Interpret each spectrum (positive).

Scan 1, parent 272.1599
+++ [above 30% of base peak]: 127.039 [C6H7O3+] / 272.160 [precursor] / 129.102 [C6H13N2O+] / 226.155 [C11H20N3O2+ loss of CH2O2] / 84.081 [C5H10N+] / 116.071 [C5H10NO2+] / 72.081 [C4H10N+] / 70.066 [C4H8N+] | ++ [5-30%]: 86.097 [C5H12N+] / 173.092 [C7H13N2O3+ loss of C5H9NO] / 144.066 [C6H10NO3+] / 165.055 [C9H9O3+] / 128.107 [C7H14NO+] / 128.042
-> C12H22N3O4+; most likely C12H21N3O4 as [M+H]+. No structure assigned. Retention time: 0.6 min.
Ranked candidates for C12H21N3O4 [M+H]+: Val-Gly-Pro, CC(C)C(N)C(=O)NCC(=O)N1CCCC1C(=O)O: 12% | Gly-Val-Pro, CC(C)C(NC(=O)CN)C(=O)N1CCCC1C(=O)O: 3% | none of these: 85%

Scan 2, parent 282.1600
+++ [above 30% of base peak]: 136.076 [C8H10NO+] / 72.081 [C4H10N+] | ++ [5-30%]: 84.081 [C5H10N+] / 137.079 / 114.066 [C4H8N3O+] / 182.081 / 70.065 [C4H8N+] / 81.034 [C5H5O+] / 237.134 / 86.097 [C5H12N+] / 116.071 / 119.049 [C8H7O+] / 195.112 / 73.084
-> C17H20N3O+; most likely C17H19N3O as [M+H]+. No structure assigned. Retention time: 0.7 min.

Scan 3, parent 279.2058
+++ [above 30% of base peak]: 84.081 [C5H10N+] / 150.128 [C10H16N+] / 279.206 [precursor] / 130.086 [C6H12NO2+] | ++ [5-30%]: 86.097 [C5H12N+] / 116.071 [C5H10NO2+] / 70.065 [C4H8N+] / 120.081 [C8H10N+] / 136.076 [C8H10NO+] / 261.123 / 72.081 [C4H10N+] / 200.071 / 188.070 / 110.071
-> Ion formula probably C16H27N2O2+. Retention time: 0.9 min.

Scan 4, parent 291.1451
+++ [above 30% of base peak]: 291.145 [precursor] / 109.076 [C6H9N2+] / 86.097 [C5H12N+] | ++ [5-30%]: 173.129 / 143.118 [C7H15N2O+] / 84.081 [C5H10N+] / 170.093 [C7H12N3O2+] / 247.156 [C13H19N4O+ loss of CO2] / 70.066 [C4H8N+] / 126.103 [C6H12N3+] / 153.066 [C7H9N2O2+] / 156.102 [C8H14NO2+] / 246.161 / 131.082 [C5H11N2O2+]
-> Ion formula probably C14H19N4O3+. Retention time: 0.6 min.

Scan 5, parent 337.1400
+++ [above 30% of base peak]: 84.081 [C5H10N+] / 206.093 [C12H14O3+•] / 130.086 [C6H12NO2+] / 219.125 [C13H17NO2+•] / 120.081 [C8H10N+] / 247.120 [C14H17NO3+•] / 70.065 [C4H8N+] / 86.097 [C5H12N+] | ++ [5-30%]: 159.113 [C7H15N2O2+] / 72.081 [C4H10N+] / 188.070 [C11H10NO2+] / 232.108 [C14H16O3+•] / 116.071 [C5H10NO2+] / 129.102 [C6H13N2O+]
-> Ion formula probably C16H21N2O6+. The call may need more than this one scan. Retention time: 0.9 min.

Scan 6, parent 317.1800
+++ [above 30% of base peak]: 86.097 [C5H12N+] / 116.071 [C5H10NO2+] / 84.081 [C5H10N+] / 173.129 [C8H17N2O2+] / 70.065 [C4H8N+] / 228.080 / 72.081 [C4H10N+] / 200.140 [C9H18N3O2+] | ++ [5-30%]: 201.123 [C9H17N2O3+] / 200.085 / 114.066 [C4H8N3O+] / 173.092 [C7H13N2O3+] / 129.102 [C6H13N2O+] / 152.082 [C7H10N3O+]
-> C13H25N4O5+; most likely C13H24N4O5 as [M+H]+. No structure assigned. Retention time: 0.7 min.

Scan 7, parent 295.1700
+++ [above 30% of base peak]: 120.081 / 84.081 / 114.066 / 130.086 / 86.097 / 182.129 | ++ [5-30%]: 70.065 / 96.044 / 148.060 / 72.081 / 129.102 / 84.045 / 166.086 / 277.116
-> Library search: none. No confident formula. Small ions: 120.081 C8H10N+, 86.097 C5H12N+, 84.081 C5H10N+, 84.045 C4H6NO+, 72.081 C4H10N+, 70.065 C4H8N+. Retention time: 0.6 min.

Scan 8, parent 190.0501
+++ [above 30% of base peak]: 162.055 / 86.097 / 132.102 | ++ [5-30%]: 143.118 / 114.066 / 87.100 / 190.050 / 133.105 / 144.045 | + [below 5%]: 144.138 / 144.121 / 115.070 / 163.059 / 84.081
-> C10H8NO3+; most likely C10H7NO3 as [M+H]+. No structure assigned. Much of the strong signal is not assigned to this ion. Retention time: 0.7 min.

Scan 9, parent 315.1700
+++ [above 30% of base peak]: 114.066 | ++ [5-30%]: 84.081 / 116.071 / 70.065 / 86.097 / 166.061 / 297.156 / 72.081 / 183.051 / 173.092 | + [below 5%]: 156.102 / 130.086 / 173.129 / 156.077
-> Ion formula probably C18H23N2O3+. The call may need more than this one scan. Retention time: 0.7 min.

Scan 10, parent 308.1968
+++ [above 30% of base peak]: 308.197 [precursor] / 130.086 [C6H12NO2+] / 84.081 [C5H10N+] | ++ [5-30%]: 186.058 / 109.076 [C6H9N2+] / 86.097 [C5H12N+] / 200.128 [C10H18NO3+] / 152.071 [C8H10NO2+] / 123.055 [C6H7N2O+] / 98.096 [C6H12N+] / 70.066 [C4H8N+] / 85.065 [C5H9O+] / 88.076 [C4H10NO+] / 72.081 [C4H10N+]
-> Ion formula probably C16H26N3O3+. Retention time: 0.8 min.

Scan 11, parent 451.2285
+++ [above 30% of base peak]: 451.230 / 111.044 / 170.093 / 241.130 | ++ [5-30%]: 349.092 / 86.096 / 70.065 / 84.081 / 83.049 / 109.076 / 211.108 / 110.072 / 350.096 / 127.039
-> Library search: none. No confident formula. Small ions: 109.076 C6H9N2+, 86.096 C5H12N+, 84.081 C5H10N+, 70.065 C4H8N+. Retention time: 0.7 min.

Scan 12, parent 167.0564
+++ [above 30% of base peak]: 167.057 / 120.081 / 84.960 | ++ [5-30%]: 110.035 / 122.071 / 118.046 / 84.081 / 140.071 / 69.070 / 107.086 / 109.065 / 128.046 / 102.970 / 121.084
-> Ion formula probably C6H7N4O2+. Retention time: 0.8 min.

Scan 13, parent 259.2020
+++ [above 30% of base peak]: 259.201 [precursor] / 84.081 [C5H10N+] / 86.097 [C5H12N+] / 130.086 [C6H12NO2+] | ++ [5-30%]: 175.144 [C8H19N2O2+ loss of C5H8O] / 132.102 [C6H14NO2+] / 101.071 [C4H9N2O+] / 72.081 [C4H10N+] / 70.065 [C4H8N+] / 129.066 [C5H9N2O2+] / 116.071 [C5H10NO2+] / 186.087 / 187.108 [C8H15N2O3+ loss of C5H12] / 200.128 [C10H18NO3+ loss of C3H9N]
-> C13H27N2O3+; most likely C13H26N2O3 as [M+H]+. No structure assigned. Retention time: 0.8 min.

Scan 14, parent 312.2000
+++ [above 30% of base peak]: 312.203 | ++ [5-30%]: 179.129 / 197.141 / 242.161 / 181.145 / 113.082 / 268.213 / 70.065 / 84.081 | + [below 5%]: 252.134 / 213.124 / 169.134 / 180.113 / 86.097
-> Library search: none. No confident formula. Small ions: 86.097 C5H12N+, 84.081 C5H10N+, 70.065 C4H8N+. Retention time: 0.8 min.

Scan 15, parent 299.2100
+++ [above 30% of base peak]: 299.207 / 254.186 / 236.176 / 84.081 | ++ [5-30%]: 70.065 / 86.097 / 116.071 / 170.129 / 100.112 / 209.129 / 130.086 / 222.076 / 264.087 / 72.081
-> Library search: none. No confident formula. Small ions: 100.112 C6H14N+, 86.097 C5H12N+, 84.081 C5H10N+, 72.081 C4H10N+, 70.065 C4H8N+. Retention time: 0.9 min.

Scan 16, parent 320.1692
+++ [above 30% of base peak]: 257.140 [C13H21O5+ loss of CH5NO2] / 320.168 [precursor] / 86.097 [C5H12N+] / 116.071 [C5H10NO2+] / 84.081 [C5H10N+] / 143.118 / 72.081 [C4H10N+] / 130.050 [C5H8NO3+] / 147.077 / 189.087 / 161.092 / 143.082 | ++ [5-30%]: 130.086 [C6H12NO2+] / 301.117
-> Ion formula probably C14H26NO7+. A better scan would help confirm this. Retention time: 0.8 min.

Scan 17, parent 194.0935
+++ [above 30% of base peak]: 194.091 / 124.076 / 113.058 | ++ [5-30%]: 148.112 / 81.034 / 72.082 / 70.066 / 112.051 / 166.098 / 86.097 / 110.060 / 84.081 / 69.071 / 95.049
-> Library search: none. No confident formula. Losses from the precursor: CO to 166.098. Small ions: 86.097 C5H12N+, 84.081 C5H10N+, 72.082 C4H10N+. Retention time: 0.7 min.

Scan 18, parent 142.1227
+++ [above 30% of base peak]: 100.076 [C5H10NO+ loss of C3H6] | ++ [5-30%]: 113.964 / 97.065 [C6H9O+ loss of C2H7N] / 142.123 [precursor] / 131.974 / 72.937 / 86.097 [C5H12N+ loss of C3H4O] / 72.081 [C4H10N+ loss of C4H6O] / 113.059 / 90.948 / 126.066 / 125.060 / 124.076 | + [below 5%]: 95.086 [C7H11+ loss of CH5NO]
-> C8H16NO+; most likely C8H15NO as [M+H]+. No structure assigned. Retention time: 0.6 min.

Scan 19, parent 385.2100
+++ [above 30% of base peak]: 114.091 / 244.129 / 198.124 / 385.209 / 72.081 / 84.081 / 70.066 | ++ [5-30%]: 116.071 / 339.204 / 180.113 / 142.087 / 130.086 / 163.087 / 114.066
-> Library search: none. Formula candidates: C17H29N4O6+ 0.12. Losses from the precursor: CH2O2 to 339.204. Small ions: 116.071 C5H10NO2+, 84.081 C5H10N+, 72.081 C4H10N+, 70.066 C4H8N+. Retention time: 0.7 min.

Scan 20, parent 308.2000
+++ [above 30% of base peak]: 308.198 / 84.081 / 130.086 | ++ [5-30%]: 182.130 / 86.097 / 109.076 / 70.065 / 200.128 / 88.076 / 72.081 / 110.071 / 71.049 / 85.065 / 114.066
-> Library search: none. No confident formula. Small ions: 88.076 C4H10NO+, 86.097 C5H12N+, 84.081 C5H10N+, 72.081 C4H10N+, 71.049 C4H7O+, 70.065 C4H8N+. Retention time: 0.7 min.

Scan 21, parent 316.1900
+++ [above 30% of base peak]: 116.071 [C5H10NO2+] / 86.097 [C5H12N+] / 173.129 / 84.081 [C5H10N+] / 203.023 / 70.065 [C4H8N+] | ++ [5-30%]: 72.081 [C4H10N+] / 114.066 / 221.033 / 157.097 / 201.123 / 129.102 / 183.051 / 185.012
-> Ion formula probably C19H26NO3+. Likely class: Carboxylic acids and derivatives. Retention time: 0.9 min.

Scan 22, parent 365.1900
+++ [above 30% of base peak]: 167.070 [C9H11O3+] / 84.081 [C5H10N+] / 110.071 / 114.066 / 86.097 [C5H12N+] / 70.065 [C4H8N+] / 81.034 [C5H5O+] / 120.081 [C8H10N+] / 116.071 [C5H10NO2+] / 156.077 | ++ [5-30%]: 130.087 [C6H12NO2+] / 210.112 / 72.081 [C4H10N+] / 132.102 [C6H14NO2+]
-> C15H29N2O8+; most likely C15H28N2O8 as [M+H]+. No structure assigned. A better scan would help confirm this. Retention time: 0.7 min.

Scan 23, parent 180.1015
+++ [above 30% of base peak]: 134.096 [C9H12N+ loss of CH2O2] / 180.102 [precursor] | ++ [5-30%]: 84.081 [C5H10N+ loss of C5H4O2] / 72.081 [C4H10N+] / 129.102 / 86.097 | + [below 5%]: 135.100 / 162.055
-> Tentatively N-Methylphenylalanine, CNC(Cc1ccccc1)C(=O)O (C10H13NO2, [M+H]+). Likely class: Carboxylic acids and derivatives. Retention time: 0.6 min.
Ranked candidates for C10H13NO2 [M+H]+: N-Methylphenylalanine, CNC(Cc1ccccc1)C(=O)O: 62% | none of these: 38%

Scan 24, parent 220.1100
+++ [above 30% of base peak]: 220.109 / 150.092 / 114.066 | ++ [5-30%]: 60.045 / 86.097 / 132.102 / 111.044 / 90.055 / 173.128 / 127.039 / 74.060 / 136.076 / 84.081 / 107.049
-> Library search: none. No confident formula. Small ions: 90.055 C3H8NO2+, 86.097 C5H12N+, 84.081 C5H10N+, 74.060 C3H8NO+, 60.045 C2H6NO+. Retention time: 0.7 min.

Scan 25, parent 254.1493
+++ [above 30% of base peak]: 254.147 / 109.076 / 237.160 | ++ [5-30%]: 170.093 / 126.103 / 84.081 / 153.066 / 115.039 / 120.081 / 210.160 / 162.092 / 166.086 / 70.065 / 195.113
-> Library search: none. No confident formula. Losses from the precursor: CO2 to 210.160. Small ions: 120.081 C8H10N+, 115.039 C5H7O3+, 109.076 C6H9N2+, 84.081 C5H10N+, 70.065 C4H8N+. Retention time: 0.6 min.

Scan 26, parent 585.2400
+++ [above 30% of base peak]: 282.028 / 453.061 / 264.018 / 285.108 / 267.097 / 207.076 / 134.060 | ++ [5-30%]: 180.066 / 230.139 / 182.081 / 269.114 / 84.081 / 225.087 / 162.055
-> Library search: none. No confident formula. Small ions: 84.081 C5H10N+. Retention time: 0.9 min.

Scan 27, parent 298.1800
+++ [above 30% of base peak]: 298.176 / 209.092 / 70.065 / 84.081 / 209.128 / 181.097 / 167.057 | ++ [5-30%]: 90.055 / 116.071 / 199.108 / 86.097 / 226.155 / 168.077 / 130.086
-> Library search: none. No confident formula. Small ions: 116.071 C5H10NO2+, 90.055 C3H8NO2+, 86.097 C5H12N+, 84.081 C5H10N+, 70.065 C4H8N+. Retention time: 0.7 min.

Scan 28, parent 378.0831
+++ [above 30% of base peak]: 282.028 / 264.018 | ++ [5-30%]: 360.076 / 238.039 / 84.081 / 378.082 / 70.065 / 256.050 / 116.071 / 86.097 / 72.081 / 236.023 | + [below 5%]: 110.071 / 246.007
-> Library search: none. Formula candidates: C14H20NO9S+ 0.12. Small ions: 116.071 C5H10NO2+, 86.097 C5H12N+, 84.081 C5H10N+, 72.081 C4H10N+, 70.065 C4H8N+. Retention time: 0.9 min.

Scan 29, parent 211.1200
+++ [above 30% of base peak]: 211.119 [precursor] / 193.110 [C9H13N4O+ loss of H2O] | ++ [5-30%]: 111.055 [C5H7N2O+] / 124.076 [C7H10NO+ loss of C2H5N3O] / 84.081 [C5H10N+] / 109.076 [C6H9N2+] / 166.098 [C8H12N3O+ loss of CH3NO] / 189.043 / 70.065 [C4H8N+] / 167.070 / 164.060 / 87.044 [C4H7O2+] / 112.051 [C4H6N3O+ loss of C5H9NO] / 134.096
-> C9H15N4O2+; most likely C9H14N4O2 as [M+H]+. No structure assigned. A better scan would help confirm this. Retention time: 0.7 min.

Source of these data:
Source: Homo sapiens
MS platform: Q Exactive
Material: feces
Clinical group: healthy
Extract: ethanol-water (9:1)
Method: C18 positive ESI, Q Exactive
Dataset: Amerindians UrbanizationGradient
Keywords: feces, urine, skin, urban
